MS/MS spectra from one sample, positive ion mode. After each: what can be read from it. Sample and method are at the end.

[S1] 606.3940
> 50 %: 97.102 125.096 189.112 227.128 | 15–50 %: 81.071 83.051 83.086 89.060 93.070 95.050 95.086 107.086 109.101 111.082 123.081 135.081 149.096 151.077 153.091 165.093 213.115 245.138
By mass alone: 153.091 C9H13O2+, 149.096 C10H13O+, 135.081 C9H11O+, 125.096 C8H13O+, 123.081 C8H11O+, 109.101 C8H13+, 107.086 C8H11+, 97.102 C7H13+, 95.086 C7H11+, 93.070 C7H9+, 89.060 C4H9O2+, 83.086 C6H11+. No confident formula. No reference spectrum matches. Observed at 4.7 min.

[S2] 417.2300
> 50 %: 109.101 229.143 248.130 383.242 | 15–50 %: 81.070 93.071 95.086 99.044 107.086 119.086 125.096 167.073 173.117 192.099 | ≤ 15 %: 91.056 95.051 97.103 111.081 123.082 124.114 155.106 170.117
Precursor loses H2S to 383.242. By mass alone: 173.117 C9H17O3+, 170.117 C9H16NO2+, 155.106 C9H15O2+, 125.096 C8H13O+, 119.086 C9H11+, 111.081 C7H11O+, 109.101 C8H13+, 107.086 C8H11+, 99.044 C5H7O2+, 95.086 C7H11+, 81.070 C6H9+. No confident formula. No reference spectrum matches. Observed at 4.7 min.

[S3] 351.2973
> 50 %: 290.245 [C17H33NNaO+ (C2H7NO lost)] | 15–50 %: 171.138 [C10H19O2+] 291.248 351.297 [precursor] | ≤ 15 %: 81.070 [C6H9+] 91.055 [C7H7+] 93.070 [C7H9+] 95.086 [C7H11+] 99.044 [C5H7O2+] 99.081 [C6H11O+] 107.086 [C8H11+] 109.065 [C7H9O+] 109.101 [C8H13+] 121.101 [C9H13+] 123.081 [C8H11O+] 125.096 [C8H13O+] 142.938 167.107 [C10H15O2+] 181.122 [C11H17O2+] 292.257 311.126 336.274
[M+Na]+ of C19H40N2O2; a weak lead is N,N-dimethyl-3-(tetradecanoylamino)propan-1-amine oxide, CCCCCCCCCCCCCC(=O)NCCC[N+](C)(C)[O-] or something close to it. Class: Fatty Acyls. Another ion of the same compound would help confirm this. Observed at 5.0 min.

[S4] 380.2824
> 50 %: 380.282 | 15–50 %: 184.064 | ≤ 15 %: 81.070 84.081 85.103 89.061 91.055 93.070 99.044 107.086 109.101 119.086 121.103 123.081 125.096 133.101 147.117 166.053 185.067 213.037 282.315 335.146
By mass alone: 147.117 C11H15+, 133.101 C10H13+, 125.096 C8H13O+, 123.081 C8H11O+, 119.086 C9H11+, 109.101 C8H13+, 107.086 C8H11+, 99.044 C5H7O2+, 93.070 C7H9+, 91.055 C7H7+, 84.081 C5H10N+, 81.070 C6H9+. No confident formula. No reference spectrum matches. Observed at 5.0 min.

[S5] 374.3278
> 50 %: 255.231 [C16H31O2+] | 15–50 %: 256.235 | ≤ 15 %: 91.055 [C7H7+] 119.086 [C9H11+] 149.060 282.279 [C18H36NO+ (C3H8O3 lost)]
[M]+ of C21H44NO4; probably bis(2-hydroxyethyl)-methyl-(2-tetradecanoyloxyethyl)azanium, CCCCCCCCCCCCCC(=O)OCC[N+](C)(CCO)CCO or a near isomer. Observed at 5.1 min.
Chance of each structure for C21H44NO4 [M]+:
  bis(2-hydroxyethyl)-methyl-(2-tetradecanoyloxyethyl)azanium, CCCCCCCCCCCCCC(=O)OCC[N+](C)(CCO)CCO 71%
  something else 29%

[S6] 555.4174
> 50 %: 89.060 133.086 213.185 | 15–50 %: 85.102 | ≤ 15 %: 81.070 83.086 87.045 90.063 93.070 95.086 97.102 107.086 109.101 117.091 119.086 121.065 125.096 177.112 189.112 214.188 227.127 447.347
By mass alone: 133.086 C6H13O3+, 125.096 C8H13O+, 121.065 C8H9O+, 119.086 C9H11+, 117.091 C6H13O2+, 109.101 C8H13+, 107.086 C8H11+, 97.102 C7H13+, 95.086 C7H11+, 93.070 C7H9+, 89.060 C4H9O2+, 87.045 C4H7O2+, 85.102 C6H13+, 83.086 C6H11+, 81.070 C6H9+. No confident formula. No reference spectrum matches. Observed at 5.3 min.

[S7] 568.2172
> 50 %: 149.060 [C9H9O2+] | 15–50 %: 89.060 [C4H9O2+] 133.086 [C6H13O3+] 193.086 [C11H13O3+] | ≤ 15 %: 85.102 [C6H13+] 87.045 [C4H7O2+] 105.034 [C7H5O+] 121.065 [C8H9O+] 150.063 177.112 [C8H17O4+]
Likely formula C30H30O10 ([M+NH4]+, ion C30H34NO10+). Observed at 5.3 min.
Chance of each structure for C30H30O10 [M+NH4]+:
  O=C(OCCOCCOC(=O)c1ccccc1C(=O)OCCOCCOC(=O)c1ccccc1)c1ccccc1 (in silico) 18%
  something else 82%

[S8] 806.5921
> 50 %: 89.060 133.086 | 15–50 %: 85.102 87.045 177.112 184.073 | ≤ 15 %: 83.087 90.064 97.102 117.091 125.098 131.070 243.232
By mass alone: 133.086 C6H13O3+, 117.091 C6H13O2+, 97.102 C7H13+, 89.060 C4H9O2+, 87.045 C4H7O2+, 85.102 C6H13+. No confident formula. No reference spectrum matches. Observed at 5.3 min.

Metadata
Source given for the study: environmental samples
Acquired on: Q Exactive
Study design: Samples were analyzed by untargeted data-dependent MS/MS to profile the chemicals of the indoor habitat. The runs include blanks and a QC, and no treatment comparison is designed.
Setting: roommates apartment
Material: surface swab
Extract: 50% ethanol swab
Title: MS Human Habitat Group 4
